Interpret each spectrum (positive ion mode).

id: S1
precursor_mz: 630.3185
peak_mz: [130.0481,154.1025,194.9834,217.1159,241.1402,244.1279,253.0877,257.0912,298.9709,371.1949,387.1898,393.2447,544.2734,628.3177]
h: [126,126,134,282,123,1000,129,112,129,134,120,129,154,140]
annotation: [null,null,null,null,null,null,null,"C14H13N2O3+",null,null,null,null,"C27H38N5O7+",null]
Call: C30H44N7O8+; most likely C30H43N7O8 as [M+H]+. No structure assigned. A better scan would help confirm this. Estimated probability 0.84. Eluted at 2.3 min.
Possible structures for C30H43N7O8 [M+H]+ (probability): NCCCCC(NC(=O)C1CCC(=O)N1)C(=O)NC(Cc1ccccc1)C(=O)N1CCCC1C(=O)NC(CCC(N)=O)C(=O)O (in silico), p=0.18 | not listed, p=0.82

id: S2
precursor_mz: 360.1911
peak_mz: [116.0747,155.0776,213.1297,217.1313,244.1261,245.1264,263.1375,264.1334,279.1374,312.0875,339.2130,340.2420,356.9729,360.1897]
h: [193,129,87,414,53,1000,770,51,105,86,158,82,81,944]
annotation: [null,null,null,"C13H17N2O+","C10H18N3O4+","C14H17N2O2+","C14H19N2O3+","C13H18N3O3+",null,null,null,null,null,"C19H26N3O4+ precursor"]
Call: [M+H]+ of C19H25N3O4; a weak lead is Pro-Phe-Pro, O=C(NC(Cc1ccccc1)C(=O)N1CCCC1C(=O)O)C1CCCN1 or something close to it. Estimated probability 0.67. Eluted at 2.3 min.
Possible structures for C19H25N3O4 [M+H]+ (probability): Pro-Phe-Pro, O=C(NC(Cc1ccccc1)C(=O)N1CCCC1C(=O)O)C1CCCN1, p=0.67 | Phe-Pro-Pro, NC(Cc1ccccc1)C(=O)N1CCCC1C(=O)N1CCCC1C(=O)O, p=0.08 | not listed, p=0.25

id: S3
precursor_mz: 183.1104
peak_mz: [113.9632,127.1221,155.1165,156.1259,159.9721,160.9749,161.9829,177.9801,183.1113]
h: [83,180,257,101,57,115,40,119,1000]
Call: Composition C9H15N2O2+; not identified further. A better scan would help confirm this. Eluted at 2.3 min.

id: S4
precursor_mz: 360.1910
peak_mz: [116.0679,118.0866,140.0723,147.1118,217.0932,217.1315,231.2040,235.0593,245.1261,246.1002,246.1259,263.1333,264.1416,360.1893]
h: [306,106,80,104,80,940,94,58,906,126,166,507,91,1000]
annotation: [null,"C5H12NO2+",null,"C6H15N2O2+",null,"C13H17N2O+",null,null,"C14H17N2O2+","C16H12N3+","C18H16N+",null,null,"C19H26N3O4+ precursor"]
Call: [M+H]+ of C19H25N3O4; a weak lead is Pro-Phe-Pro, O=C(NC(Cc1ccccc1)C(=O)N1CCCC1C(=O)O)C1CCCN1 or something close to it. Class: Polypeptides. Estimated probability 0.69. Eluted at 2.3 min.
Possible structures for C19H25N3O4 [M+H]+ (probability): Pro-Phe-Pro, O=C(NC(Cc1ccccc1)C(=O)N1CCCC1C(=O)O)C1CCCN1, p=0.69 | Phe-Pro-Pro, NC(Cc1ccccc1)C(=O)N1CCCC1C(=O)N1CCCC1C(=O)O, p=0.08 | not listed, p=0.23

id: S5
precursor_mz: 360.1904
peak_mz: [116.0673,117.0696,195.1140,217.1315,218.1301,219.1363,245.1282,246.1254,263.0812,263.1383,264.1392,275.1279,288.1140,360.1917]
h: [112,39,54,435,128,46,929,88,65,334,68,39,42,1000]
annotation: [null,null,null,"C13H17N2O+",null,null,"C14H17N2O2+",null,null,"C14H19N2O3+",null,"C16H19O4+",null,"C19H26N3O4+ precursor"]
Call: [M+H]+ of C19H25N3O4; a weak lead is Pro-Phe-Pro, O=C(NC(Cc1ccccc1)C(=O)N1CCCC1C(=O)O)C1CCCN1 or something close to it. Estimated probability 0.69. Eluted at 2.4 min.
Possible structures for C19H25N3O4 [M+H]+ (probability): Pro-Phe-Pro, O=C(NC(Cc1ccccc1)C(=O)N1CCCC1C(=O)O)C1CCCN1, p=0.69 | Phe-Pro-Pro, NC(Cc1ccccc1)C(=O)N1CCCC1C(=O)N1CCCC1C(=O)O, p=0.08 | not listed, p=0.23

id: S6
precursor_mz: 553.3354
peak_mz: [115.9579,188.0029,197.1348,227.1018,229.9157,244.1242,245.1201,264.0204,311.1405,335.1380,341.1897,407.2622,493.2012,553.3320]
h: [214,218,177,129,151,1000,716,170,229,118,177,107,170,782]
annotation: [null,null,null,null,null,"C5H18N5O6+",null,null,null,null,"C14H25N6O4+",null,null,"C26H45N6O7+ precursor"]
Call: Tentative composition C26H45N6O7+. A better scan would help confirm this. Estimated probability 0.71. Eluted at 2.4 min.
Possible structures for C26H44N6O7 [M+H]+ (probability): CC(C)CC(N)C(=O)N1CCCC1C(=O)NC(C(=O)N1CCCC1C(=O)NC(CCC(N)=O)C(=O)O)C(C)C, p=0.24 | not listed, p=0.76

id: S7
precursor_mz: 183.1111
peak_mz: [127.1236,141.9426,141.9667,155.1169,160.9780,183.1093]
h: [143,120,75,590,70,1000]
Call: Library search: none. Tentative formulas, best first: C9H15N2O2+ (score 0.14, explains 56%). Precursor loses CO to 155.1169. Small ions: 127.1236 C7H15N2+. Eluted at 2.4 min.

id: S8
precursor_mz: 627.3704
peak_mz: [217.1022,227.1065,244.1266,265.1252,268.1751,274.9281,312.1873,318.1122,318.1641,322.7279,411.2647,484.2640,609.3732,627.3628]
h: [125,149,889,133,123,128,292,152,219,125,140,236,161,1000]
annotation: [null,null,null,null,null,null,null,"C20H16NO3+",null,null,"C18H39N2O8+",null,null,"C29H51N6O9+ precursor"]
Call: C29H51N6O9+; most likely C29H50N6O9 as [M+H]+. No structure assigned. A better scan would help confirm this. Estimated probability 0.75. Eluted at 2.4 min.
Possible structures for C29H50N6O9 [M+H]+ (probability): CCC(C)C(NC(=O)C1CCCN1C(=O)C(N)C(C)C)C(=O)NC(C(=O)N1CCCC1C(=O)NC(C(=O)O)C(C)O)C(C)O, p=0.14 | not listed, p=0.86

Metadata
Source: Staphylococcus aureus
Acquired on: maXis
Run details: clinical group: atopic dermatitis; material: bacterial isolate extract; extract: ethyl acetate/methanol 50/50, SPE Oasis HLB
Title: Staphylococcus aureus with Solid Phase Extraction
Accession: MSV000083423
